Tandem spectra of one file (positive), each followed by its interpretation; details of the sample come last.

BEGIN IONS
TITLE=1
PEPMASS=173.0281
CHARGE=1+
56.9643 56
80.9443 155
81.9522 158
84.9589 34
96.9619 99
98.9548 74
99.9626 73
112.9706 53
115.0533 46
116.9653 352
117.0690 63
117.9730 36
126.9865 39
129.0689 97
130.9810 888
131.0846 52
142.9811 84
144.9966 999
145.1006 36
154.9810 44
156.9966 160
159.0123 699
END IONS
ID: Likely inorganic or metal-containing ion. This scan alone may not settle the call. Retention time: 10.4 min.

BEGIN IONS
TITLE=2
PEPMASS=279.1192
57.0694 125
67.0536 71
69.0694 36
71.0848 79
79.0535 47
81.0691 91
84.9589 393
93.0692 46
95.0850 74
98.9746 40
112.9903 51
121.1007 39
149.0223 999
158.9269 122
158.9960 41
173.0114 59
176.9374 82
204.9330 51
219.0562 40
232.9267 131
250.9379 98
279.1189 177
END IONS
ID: Small ions: 95.0850 C7H11+, 81.0691 C6H9+, 71.0848 C5H11+, 67.0536 C5H7+, 57.0694 C4H9+. No formula scored well. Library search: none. Retention time: 10.4 min.

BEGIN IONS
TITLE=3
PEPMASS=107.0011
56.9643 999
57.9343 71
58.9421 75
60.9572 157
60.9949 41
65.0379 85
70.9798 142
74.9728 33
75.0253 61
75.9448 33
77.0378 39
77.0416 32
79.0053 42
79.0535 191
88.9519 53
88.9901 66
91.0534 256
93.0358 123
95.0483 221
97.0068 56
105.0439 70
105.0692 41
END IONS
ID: Losses from the precursor: 2 H2O to 70.9798. No formula scored well. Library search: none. Retention time: 10.4 min.

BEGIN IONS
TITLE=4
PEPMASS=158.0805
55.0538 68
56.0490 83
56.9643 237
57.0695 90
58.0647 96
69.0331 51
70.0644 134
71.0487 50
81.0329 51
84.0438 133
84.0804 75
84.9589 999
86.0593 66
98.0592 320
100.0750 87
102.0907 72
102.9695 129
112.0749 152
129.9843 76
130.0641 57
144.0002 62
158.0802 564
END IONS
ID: The ion is C7H12NO3+. Retention time: 10.5 min.

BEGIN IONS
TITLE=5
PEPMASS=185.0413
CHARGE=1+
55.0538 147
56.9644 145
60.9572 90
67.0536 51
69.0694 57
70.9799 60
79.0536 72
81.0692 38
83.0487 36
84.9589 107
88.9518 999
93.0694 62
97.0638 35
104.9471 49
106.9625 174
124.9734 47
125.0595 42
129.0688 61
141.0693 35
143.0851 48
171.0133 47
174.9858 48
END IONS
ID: Tentative composition C6H10NaO5+. The call may need more than this one scan. Much of the strong signal is not assigned to this ion. Retention time: 10.5 min.

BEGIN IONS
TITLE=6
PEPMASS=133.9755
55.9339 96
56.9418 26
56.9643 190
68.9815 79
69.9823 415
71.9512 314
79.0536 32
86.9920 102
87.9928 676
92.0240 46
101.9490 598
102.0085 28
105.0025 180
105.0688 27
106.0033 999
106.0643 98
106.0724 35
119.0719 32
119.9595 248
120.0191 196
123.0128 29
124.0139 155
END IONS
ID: Losses from the precursor: CH4O to 101.9490. No formula scored well. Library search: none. Retention time: 10.5 min.

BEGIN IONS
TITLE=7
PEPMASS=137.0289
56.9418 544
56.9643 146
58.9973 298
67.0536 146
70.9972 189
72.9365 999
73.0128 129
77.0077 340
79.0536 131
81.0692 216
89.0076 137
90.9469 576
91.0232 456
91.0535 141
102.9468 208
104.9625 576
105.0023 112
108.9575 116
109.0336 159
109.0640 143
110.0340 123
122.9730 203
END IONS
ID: Losses from the precursor: CO to 109.0336, CH2O2 to 91.0232, C2H4O2 to 77.0077, CH2O2 + H2O to 73.0128. Small ions: 91.0535 C7H7+. No formula scored well. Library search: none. Retention time: 10.5 min.

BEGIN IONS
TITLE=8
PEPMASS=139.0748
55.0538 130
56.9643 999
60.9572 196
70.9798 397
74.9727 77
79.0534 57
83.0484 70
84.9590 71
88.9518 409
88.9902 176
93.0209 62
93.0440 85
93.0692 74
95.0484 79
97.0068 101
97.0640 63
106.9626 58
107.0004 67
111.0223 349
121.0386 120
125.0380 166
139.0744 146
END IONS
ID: Tentative composition C8H11O2+. The call may need more than this one scan. Much of the strong signal is not assigned to this ion. Retention time: 10.5 min.

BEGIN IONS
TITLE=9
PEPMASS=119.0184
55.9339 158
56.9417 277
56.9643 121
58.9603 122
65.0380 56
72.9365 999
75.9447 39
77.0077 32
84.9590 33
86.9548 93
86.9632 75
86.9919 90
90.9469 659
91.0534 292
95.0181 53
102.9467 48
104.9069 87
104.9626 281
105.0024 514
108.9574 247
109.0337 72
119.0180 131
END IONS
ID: Likely inorganic or metal-containing ion. This scan alone may not settle the call. Retention time: 10.5 min.

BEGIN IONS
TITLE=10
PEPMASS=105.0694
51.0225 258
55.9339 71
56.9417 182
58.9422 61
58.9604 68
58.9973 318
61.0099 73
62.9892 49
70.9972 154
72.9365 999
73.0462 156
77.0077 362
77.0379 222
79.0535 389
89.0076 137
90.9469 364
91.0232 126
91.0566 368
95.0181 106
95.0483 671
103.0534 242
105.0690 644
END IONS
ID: Tentative composition C8H9+. Much of the strong signal is not assigned to this ion. Retention time: 10.5 min.

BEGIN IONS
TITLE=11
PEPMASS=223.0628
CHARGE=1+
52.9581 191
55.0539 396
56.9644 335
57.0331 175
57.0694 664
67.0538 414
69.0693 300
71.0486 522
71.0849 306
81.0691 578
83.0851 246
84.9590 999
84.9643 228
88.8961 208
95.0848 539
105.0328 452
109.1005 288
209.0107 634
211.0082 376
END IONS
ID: Likely calcium adduct ion: CaC10H15O3+. This scan alone may not settle the call. Retention time: 10.5 min.

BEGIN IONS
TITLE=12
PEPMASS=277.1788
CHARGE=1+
56.9642 33
57.0693 340 C4H9+
70.0042 30
79.0536 35
80.9472 34
81.0693 36
84.9219 25
84.9360 25
84.9591 52
91.0225 26
95.0851 29
97.9170 25
107.9656 74
133.0156 33
147.0281 26
158.9273 30
179.1056 183 C11H15O2+ loss of C6H10O
235.1681 999 C15H23O2+ loss of C2H2O
277.1787 420 precursor
END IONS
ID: [M+H]+ of C17H24O3; a weak lead is (2,6-ditert-butyl-4-formylphenyl) acetate, CC(=O)Oc1c(C(C)(C)C)cc(C=O)cc1C(C)(C)C or something close to it. Retention time: 10.5 min.
Ranked candidates for C17H24O3 [M+H]+: (2,6-ditert-butyl-4-formylphenyl) acetate, CC(=O)Oc1c(C(C)(C)C)cc(C=O)cc1C(C)(C)C, p=29% | (2,4-ditert-butyl-6-formylphenyl) acetate, CC(=O)Oc1c(C=O)cc(C(C)(C)C)cc1C(C)(C)C, p=5% | (3,6-ditert-butyl-2-formylphenyl) acetate, CC(=O)Oc1c(C(C)(C)C)ccc(C(C)(C)C)c1C=O, p=3% | CC(=O)OC=C1C=C(C(C)(C)C)C(=O)C(C(C)(C)C)=C1, p=3% | not listed, p=60%

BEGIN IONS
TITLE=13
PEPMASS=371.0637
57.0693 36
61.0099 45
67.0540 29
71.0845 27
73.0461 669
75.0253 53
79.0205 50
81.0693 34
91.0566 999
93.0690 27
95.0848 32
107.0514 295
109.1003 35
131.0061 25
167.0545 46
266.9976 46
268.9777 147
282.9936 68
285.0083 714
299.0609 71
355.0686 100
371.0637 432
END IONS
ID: Likely siloxane background ion. Retention time: 10.5 min.

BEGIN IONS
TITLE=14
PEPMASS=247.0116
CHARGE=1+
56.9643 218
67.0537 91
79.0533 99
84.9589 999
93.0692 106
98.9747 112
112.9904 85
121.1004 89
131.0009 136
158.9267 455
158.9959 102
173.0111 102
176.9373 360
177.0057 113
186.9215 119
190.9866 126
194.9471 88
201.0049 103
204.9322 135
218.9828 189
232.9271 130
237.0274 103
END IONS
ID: Likely calcium adduct ion: CaC7H11O7+. Retention time: 10.5 min.

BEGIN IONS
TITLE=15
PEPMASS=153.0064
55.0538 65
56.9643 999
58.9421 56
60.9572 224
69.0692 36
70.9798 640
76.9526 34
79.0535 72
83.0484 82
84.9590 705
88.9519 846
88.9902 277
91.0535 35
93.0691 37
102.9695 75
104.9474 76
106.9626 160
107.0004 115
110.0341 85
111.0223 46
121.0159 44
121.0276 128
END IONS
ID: Losses from the precursor: CH2O2 to 107.0004, CH2O2 + H2O to 88.9902. No formula scored well. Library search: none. Retention time: 10.5 min.

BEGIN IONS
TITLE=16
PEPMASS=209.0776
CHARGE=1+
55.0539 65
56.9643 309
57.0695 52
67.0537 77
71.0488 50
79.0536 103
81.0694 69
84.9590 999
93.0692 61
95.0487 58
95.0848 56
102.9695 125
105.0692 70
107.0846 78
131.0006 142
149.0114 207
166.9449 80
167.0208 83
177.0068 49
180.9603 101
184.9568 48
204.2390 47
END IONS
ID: Tentative composition C9H14NaO4+. Another ion of the same compound would help confirm this. Much of the strong signal is not assigned to this ion. Retention time: 10.5 min.

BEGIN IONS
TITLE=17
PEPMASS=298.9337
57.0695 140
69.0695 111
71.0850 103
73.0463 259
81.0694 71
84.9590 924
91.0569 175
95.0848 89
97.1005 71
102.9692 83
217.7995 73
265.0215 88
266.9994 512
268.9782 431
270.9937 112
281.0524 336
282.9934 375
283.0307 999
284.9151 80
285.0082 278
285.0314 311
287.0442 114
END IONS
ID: Small ions: 97.1005 C7H13+, 95.0848 C7H11+, 81.0694 C6H9+, 71.0850 C5H11+, 69.0695 C5H9+, 57.0695 C4H9+. No formula scored well. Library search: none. Retention time: 10.5 min.

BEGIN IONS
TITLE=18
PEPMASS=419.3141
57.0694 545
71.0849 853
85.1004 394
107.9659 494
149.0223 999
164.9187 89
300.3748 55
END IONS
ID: Tentative formulas, best first: C26H43O4+ (score 0.73, explains 73%). If right, neutral C26H42O4, [M+H]+. Assuming C26H43O4+: fragment formulas: 149.0223 C8H5O3+, 85.1004 C6H13+, 71.0849 C5H11+, 57.0694 C4H9+. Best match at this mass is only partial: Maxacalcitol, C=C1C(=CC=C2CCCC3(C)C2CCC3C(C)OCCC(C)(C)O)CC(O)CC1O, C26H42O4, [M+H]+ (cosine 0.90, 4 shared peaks). Retention time: 10.5 min.

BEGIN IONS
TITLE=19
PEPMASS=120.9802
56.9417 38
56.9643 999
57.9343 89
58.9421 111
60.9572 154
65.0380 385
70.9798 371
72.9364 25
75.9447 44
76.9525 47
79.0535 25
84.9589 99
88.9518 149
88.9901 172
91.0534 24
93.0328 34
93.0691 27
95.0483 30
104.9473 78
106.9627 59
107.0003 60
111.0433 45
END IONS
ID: Likely inorganic or metal-containing ion. Retention time: 10.5 min.

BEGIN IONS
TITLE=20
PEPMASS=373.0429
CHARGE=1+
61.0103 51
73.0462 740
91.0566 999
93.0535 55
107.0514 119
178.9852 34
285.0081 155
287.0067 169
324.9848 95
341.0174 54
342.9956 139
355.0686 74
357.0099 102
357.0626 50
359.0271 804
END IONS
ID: Likely siloxane background ion. Retention time: 10.5 min.

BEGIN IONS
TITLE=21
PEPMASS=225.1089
55.0538 331 C4H7+
56.9642 581
57.0694 513 C4H9+
61.9741 226
67.0535 314 C5H7+
70.9579 189
71.0485 367 C4H7O+
71.0850 215 C5H11+
81.0691 562 C6H9+
83.0847 249 C6H11+
84.9589 999
93.0694 292 C7H9+
95.0846 533 C7H11+
105.0325 285 C7H5O+
197.0103 295
209.0105 625
211.0074 322
225.1080 275 precursor
END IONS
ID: Tentative composition C10H18NaO4+. Retention time: 10.5 min.

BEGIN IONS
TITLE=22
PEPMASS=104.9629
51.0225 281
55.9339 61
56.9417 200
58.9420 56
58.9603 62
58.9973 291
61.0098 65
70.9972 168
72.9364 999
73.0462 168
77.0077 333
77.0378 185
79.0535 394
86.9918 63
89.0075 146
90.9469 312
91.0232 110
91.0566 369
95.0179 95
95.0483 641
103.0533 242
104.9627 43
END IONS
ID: Losses from the precursor: CH4O to 72.9364. No formula scored well. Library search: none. Retention time: 10.6 min.

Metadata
Acquired on: Orbitrap Fusion Lumos
Study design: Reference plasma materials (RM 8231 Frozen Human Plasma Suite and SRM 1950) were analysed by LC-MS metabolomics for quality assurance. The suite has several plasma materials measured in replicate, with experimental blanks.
Run type: blank
Method: C18 HSS T3, positive mode
Data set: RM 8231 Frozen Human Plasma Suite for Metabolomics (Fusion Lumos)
